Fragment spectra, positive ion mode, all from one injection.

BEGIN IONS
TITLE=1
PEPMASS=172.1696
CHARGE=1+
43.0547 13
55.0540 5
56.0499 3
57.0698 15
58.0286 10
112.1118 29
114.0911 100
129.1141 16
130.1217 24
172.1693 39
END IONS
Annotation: Neutral losses: C3H6 to 130.1217. Tentatively WS-23, CNC(=O)C(C)(C(C)C)C(C)C (C10H21NO, [M+H]+).
Ranked candidates for C10H21NO [M+H]+: WS-23, CNC(=O)C(C)(C(C)C)C(C)C 0.65; CCC(CC)(C(=O)NC)C(C)C (in silico) 0.03; something else 0.32

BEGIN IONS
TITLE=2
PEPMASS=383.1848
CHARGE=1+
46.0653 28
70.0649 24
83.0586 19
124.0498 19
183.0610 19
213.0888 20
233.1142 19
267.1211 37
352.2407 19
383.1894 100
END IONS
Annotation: Low-mass fragments fit 124.0498 C5H6N3O+, 70.0649 C4H8N+, 46.0653 C2H8N+. Formula: undetermined. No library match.

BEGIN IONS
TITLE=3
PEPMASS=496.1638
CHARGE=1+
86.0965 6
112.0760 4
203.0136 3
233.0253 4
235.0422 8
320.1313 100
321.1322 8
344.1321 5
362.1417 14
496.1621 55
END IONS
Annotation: Neutral losses: C6H8O6 to 320.1313. Low-mass fragments fit 86.0965 C5H12N+. Formula: undetermined. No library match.

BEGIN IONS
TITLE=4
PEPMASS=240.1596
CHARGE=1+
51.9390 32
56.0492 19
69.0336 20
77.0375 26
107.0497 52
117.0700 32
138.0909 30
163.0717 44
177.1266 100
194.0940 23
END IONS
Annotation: Fragment formulas: 177.1266 C12H17O+, 138.0909 C8H12NO+, 117.0700 C9H9+, 107.0497 C7H7O+, 69.0336 C4H5O+, 56.0492 C3H6N+. Tentative composition C13H22NO3+.
Ranked candidates for C13H18O3 [M+NH4]+: 3-Hydroxyibuprofen, CC(CO)Cc1ccc(C(C)C(=O)O)cc1 0.07; 2-Hydroxyibuprofen, CC(C(=O)O)c1ccc(CC(C)(C)O)cc1 0.05; something else 0.88

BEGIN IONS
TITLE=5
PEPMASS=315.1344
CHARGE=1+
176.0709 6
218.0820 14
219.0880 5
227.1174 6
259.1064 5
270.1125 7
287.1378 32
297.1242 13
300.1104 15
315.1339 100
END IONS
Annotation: Neutral losses: H2O to 297.1242, CO to 287.1378, CH3NO to 270.1125. Fragment formulas: 297.1242 C17H17N2O3+, 287.1378 C16H19N2O3+, 270.1125 C16H16NO3+, 227.1174 C14H15N2O+. Likely formula C17H18N2O4 ([M+H]+, ion C17H19N2O4+).
Ranked candidates for C17H18N2O4 [M+H]+: C=CC1=C(C)C(=O)NC1=Cc1[nH]c(C=O)c(CCC(=O)O)c1C 0.06; C=CC1=C(C)C(=Cc2[nH]c(C=O)c(CCC(=O)O)c2C)NC1=O 0.05; something else 0.89

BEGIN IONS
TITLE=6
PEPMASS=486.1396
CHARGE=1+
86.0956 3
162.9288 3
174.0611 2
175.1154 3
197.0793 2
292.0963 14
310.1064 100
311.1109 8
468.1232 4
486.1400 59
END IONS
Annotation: Neutral losses: C6H8O6 to 310.1064. Fragments: 310.1064 C18H16NO4+, 292.0963 C18H14NO3+. Tentatively O=C(CCc1nc(-c2ccc(O)cc2)c(-c2ccccc2)o1)OC1OC(C(=O)O)C(O)C(O)C1O or a related isomer (C24H23NO10, [M+H]+).
Ranked candidates for C24H23NO10 [M+H]+: O=C(CCc1nc(-c2ccc(O)cc2)c(-c2ccccc2)o1)OC1OC(C(=O)O)C(O)C(O)C1O 0.36; O=C(O)CCc1nc(-c2ccc(OC3OC(C(=O)O)C(O)C(O)C3O)cc2)c(-c2ccccc2)o1 0.14; something else 0.50

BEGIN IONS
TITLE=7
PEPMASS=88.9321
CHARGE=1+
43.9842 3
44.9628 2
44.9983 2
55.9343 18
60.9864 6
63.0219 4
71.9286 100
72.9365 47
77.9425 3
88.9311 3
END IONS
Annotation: Likely inorganic or metal-containing ion.

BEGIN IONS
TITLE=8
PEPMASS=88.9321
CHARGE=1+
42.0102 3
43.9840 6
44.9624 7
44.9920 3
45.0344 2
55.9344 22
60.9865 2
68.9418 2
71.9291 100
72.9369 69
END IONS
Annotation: Likely inorganic or metal-containing ion.

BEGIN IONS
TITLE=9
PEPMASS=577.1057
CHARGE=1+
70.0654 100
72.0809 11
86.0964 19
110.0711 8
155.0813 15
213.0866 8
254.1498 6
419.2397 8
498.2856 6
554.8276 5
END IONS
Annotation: Low-mass fragments fit 155.0813 C7H11N2O2+, 110.0711 C5H8N3+, 86.0964 C5H12N+, 72.0809 C4H10N+, 70.0654 C4H8N+. Ranked ion formulas (unconfirmed): C15H27N6O14P2+ 0.19; C23H21N4O14+ 0.14. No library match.

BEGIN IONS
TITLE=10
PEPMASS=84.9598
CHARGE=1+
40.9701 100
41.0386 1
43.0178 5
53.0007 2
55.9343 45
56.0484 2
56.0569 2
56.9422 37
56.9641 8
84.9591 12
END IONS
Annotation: Likely inorganic or metal-containing ion.

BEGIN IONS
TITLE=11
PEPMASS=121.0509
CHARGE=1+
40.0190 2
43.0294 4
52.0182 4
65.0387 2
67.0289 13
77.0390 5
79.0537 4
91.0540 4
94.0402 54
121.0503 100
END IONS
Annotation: Neutral losses: HCN to 94.0402. Fragments: 94.0402 C4H4N3+, 67.0289 C3H3N2+, 52.0182 C3H2N+, 40.0190 C2H2N+. [M+H]+ of C5H4N4, probably Purine, c1ncc2nc[nH]c2n1.
Ranked candidates for C5H4N4 [M+H]+: Purine, c1ncc2nc[nH]c2n1 0.83; something else 0.17

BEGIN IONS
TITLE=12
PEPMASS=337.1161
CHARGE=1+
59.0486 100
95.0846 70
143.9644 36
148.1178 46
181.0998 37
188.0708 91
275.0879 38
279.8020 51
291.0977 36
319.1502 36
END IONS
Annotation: Low-mass fragments fit 59.0486 C3H7O+. Formula: undetermined. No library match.

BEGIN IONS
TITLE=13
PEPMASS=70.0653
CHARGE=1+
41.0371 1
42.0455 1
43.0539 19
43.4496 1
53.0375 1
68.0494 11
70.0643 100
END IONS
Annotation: Neutral losses: HCN to 43.0539. The ion is C4H8N+.

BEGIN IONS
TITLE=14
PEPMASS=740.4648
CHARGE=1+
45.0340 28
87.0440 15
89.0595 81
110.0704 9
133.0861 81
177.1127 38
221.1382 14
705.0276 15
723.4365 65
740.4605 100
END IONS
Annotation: Neutral losses: NH3 to 723.4365. Main product ions: 723.4365 C32H67O17+, 177.1127 C8H17O4+, 133.0861 C6H13O3+, 89.0595 C4H9O2+. Tentatively HO-PEG16-OH, OCCOCCOCCOCCOCCOCCOCCOCCOCCOCCOCCOCCOCCOCCOCCOCCO (C32H66O17, [M+NH4]+).
Ranked candidates for C32H66O17 [M+NH4]+: HO-PEG16-OH, OCCOCCOCCOCCOCCOCCOCCOCCOCCOCCOCCOCCOCCOCCOCCOCCO 0.66; something else 0.34

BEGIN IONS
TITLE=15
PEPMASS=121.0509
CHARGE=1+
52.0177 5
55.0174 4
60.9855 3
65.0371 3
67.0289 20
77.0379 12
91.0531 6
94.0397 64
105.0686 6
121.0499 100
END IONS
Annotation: Neutral losses: HCN to 94.0397. Tentatively Purine, c1ncc2nc[nH]c2n1 (C5H4N4, [M+H]+). The call may need more than this one scan.
Ranked candidates for C5H4N4 [M+H]+: Purine, c1ncc2nc[nH]c2n1 0.59; something else 0.41

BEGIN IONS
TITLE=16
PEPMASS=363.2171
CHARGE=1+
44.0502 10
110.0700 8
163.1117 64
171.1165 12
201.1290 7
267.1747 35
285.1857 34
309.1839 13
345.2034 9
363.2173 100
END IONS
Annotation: Neutral losses: 3 H2O to 309.1839. Assigned ions: 309.1839 C21H25O2+, 285.1857 C19H25O2+, 267.1747 C19H23O+, 163.1117 C11H15O+. Likely formula C21H30O5 ([M+H]+, ion C21H31O5+).
Ranked candidates for C21H30O5 [M+H]+: CC12CCC(=O)C=C1CCC1C2C(=O)CC2(C)C1CCC2(O)C(O)CO 0.16; CC12CCC(=O)C=C1CCC1C2C(=O)CC2(C)C(C(O)CO)CCC12O 0.05; CC(=O)C1C(O)C(O)C2C3CCC4=CC(=O)CCC4(C)C3C(O)CC12C 0.04; CC(=O)C1(O)CCC2C3CC4OC45CC(=O)CCC5(C)C3C(O)CC21C 0.04; something else 0.71

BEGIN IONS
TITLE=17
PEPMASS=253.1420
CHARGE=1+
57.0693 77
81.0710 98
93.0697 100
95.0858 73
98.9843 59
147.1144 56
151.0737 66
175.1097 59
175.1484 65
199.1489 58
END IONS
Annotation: Tentative composition C12H22NaO4+. The call may need more than this one scan.

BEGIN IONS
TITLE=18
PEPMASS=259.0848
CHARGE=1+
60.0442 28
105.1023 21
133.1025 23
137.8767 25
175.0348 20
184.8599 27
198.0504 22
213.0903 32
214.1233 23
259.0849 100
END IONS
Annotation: Low-mass fragments fit 105.1023 C4H13N2O+, 60.0442 C2H6NO+. Formula: undetermined. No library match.

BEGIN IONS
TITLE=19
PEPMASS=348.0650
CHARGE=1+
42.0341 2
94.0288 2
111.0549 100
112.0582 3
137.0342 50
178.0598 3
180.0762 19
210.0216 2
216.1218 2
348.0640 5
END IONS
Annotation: Fragments: 137.0342 C6H5N2O2+, 111.0549 C5H7N2O+. Tentatively 5'-Hydroxypiroxicam, CN1C(C(=O)Nc2ccc(O)cn2)=C(O)c2ccccc2S1(=O)=O (C15H13N3O5S, [M+H]+).
Ranked candidates for C15H13N3O5S [M+H]+: 5'-Hydroxypiroxicam, CN1C(C(=O)Nc2ccc(O)cn2)=C(O)c2ccccc2S1(=O)=O 0.56; CN1C(C(=O)Nc2ncccc2O)=C(O)c2ccccc2S1(=O)=O 0.19; CN1C(C(=O)N=c2ccccn2O)=C(O)c2ccccc2S1(=O)=O 0.06; CN1C(C(=O)Nc2cc(=O)cc[nH]2)=C(O)c2ccccc2S1(=O)=O 0.04; something else 0.15

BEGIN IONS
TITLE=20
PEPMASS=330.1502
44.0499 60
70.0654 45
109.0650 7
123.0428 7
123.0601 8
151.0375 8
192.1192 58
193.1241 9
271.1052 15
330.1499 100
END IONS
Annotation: Low-mass fragments fit 109.0650 C7H9O+, 70.0654 C4H8N+, 44.0499 C2H6N+. Formula: undetermined. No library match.

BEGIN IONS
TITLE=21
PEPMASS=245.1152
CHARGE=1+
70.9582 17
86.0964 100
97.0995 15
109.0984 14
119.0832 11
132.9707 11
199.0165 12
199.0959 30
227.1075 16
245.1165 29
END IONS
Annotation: Low-mass fragments fit 86.0964 C5H12N+. Formula: undetermined. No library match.

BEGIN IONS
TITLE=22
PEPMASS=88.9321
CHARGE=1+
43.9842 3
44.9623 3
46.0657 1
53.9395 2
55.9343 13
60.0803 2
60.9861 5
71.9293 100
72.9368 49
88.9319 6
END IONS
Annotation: Likely inorganic or metal-containing ion.

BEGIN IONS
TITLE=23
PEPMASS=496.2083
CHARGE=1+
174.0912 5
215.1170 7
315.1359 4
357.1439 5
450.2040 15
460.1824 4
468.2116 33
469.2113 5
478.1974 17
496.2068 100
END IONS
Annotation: Neutral losses: H2O to 478.1974, CO to 468.2116. Assigned ions: 478.1974 C26H28N3O6+, 468.2116 C25H30N3O6+, 357.1439 C19H21N2O5+, 215.1170 C13H15N2O+, 174.0912 C11H12NO+. Likely formula C26H29N3O7 ([M+H]+, ion C26H30N3O7+).

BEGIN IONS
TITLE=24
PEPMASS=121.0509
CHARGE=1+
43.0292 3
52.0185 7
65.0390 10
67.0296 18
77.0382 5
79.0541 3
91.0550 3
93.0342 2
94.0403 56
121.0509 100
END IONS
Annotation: Neutral losses: HCN to 94.0403. Tentatively Purine, c1ncc2nc[nH]c2n1 (C5H4N4, [M+H]+). The call may need more than this one scan.
Ranked candidates for C5H4N4 [M+H]+: Purine, c1ncc2nc[nH]c2n1 0.59; something else 0.41

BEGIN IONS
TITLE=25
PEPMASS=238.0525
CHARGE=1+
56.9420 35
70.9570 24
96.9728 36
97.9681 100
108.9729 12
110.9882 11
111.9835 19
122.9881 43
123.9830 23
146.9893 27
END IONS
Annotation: Likely inorganic or metal-containing ion.

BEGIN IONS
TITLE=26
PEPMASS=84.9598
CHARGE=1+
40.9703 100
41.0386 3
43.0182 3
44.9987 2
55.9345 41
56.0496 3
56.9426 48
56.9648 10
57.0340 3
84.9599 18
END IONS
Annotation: Likely inorganic or metal-containing ion.

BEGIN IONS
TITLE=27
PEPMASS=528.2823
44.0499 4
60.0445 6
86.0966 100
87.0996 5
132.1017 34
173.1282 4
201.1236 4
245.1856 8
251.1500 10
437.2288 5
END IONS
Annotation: Low-mass fragments fit 132.1017 C6H14NO2+, 86.0966 C5H12N+, 60.0445 C2H6NO+. Formula: undetermined. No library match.

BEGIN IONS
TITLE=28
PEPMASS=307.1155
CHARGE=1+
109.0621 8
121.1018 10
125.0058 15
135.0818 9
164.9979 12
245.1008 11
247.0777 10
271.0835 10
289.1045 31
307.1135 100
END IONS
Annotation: Neutral losses: H2O to 289.1045. Formula: undetermined. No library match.

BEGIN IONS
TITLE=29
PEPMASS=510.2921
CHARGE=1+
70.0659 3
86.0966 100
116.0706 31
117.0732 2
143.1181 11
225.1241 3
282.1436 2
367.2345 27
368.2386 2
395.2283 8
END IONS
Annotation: Assigned ions: 116.0706 C5H10NO2+, 86.0966 C5H12N+. Likely formula C24H39N5O7 ([M+H]+, ion C24H40N5O7+).

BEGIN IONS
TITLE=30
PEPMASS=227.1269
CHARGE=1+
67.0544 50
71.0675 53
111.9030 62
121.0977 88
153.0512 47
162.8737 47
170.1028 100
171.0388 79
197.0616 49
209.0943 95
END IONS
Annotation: Low-mass fragments fit 67.0544 C5H7+. Formula: undetermined. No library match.

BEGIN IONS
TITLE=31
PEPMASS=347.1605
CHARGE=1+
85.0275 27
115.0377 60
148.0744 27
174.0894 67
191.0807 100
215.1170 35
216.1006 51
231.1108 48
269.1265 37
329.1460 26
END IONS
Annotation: Neutral losses: C5H8O4 to 215.1170. Tentative composition C18H23N2O5+. The call may need more than this one scan.

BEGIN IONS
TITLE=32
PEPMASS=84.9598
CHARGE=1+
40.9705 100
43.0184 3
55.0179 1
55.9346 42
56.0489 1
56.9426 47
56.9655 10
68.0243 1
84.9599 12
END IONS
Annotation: Likely inorganic or metal-containing ion.

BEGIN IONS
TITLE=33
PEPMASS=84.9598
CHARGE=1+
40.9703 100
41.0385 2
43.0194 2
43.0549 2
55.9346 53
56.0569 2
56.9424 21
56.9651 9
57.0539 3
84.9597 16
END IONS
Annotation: Likely inorganic or metal-containing ion.

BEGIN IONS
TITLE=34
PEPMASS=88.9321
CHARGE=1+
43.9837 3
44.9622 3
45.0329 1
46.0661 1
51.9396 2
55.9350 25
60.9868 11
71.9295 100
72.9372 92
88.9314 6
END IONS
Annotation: Likely inorganic or metal-containing ion.

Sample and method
Organism or sample type: Homo sapiens
Instrument: 6545 Q-TOF LC/MS
Dose: 50 uL injection
Title: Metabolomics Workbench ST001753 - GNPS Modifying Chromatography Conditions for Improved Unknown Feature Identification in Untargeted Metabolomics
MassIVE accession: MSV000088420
